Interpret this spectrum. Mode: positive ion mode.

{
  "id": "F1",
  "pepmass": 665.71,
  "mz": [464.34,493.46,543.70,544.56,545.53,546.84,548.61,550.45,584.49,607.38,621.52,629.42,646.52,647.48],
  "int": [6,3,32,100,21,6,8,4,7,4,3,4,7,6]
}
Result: Likely inorganic or metal-containing ion. Eluted at 1.9 min.

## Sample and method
Organism or sample type: Penicillium citrinum
Mass spectrometer: LTQ FT
This injection: treatment: monoculture
Dataset: Interaction between Pseudoalteromonas sp OT59 and Penicillium citrinum
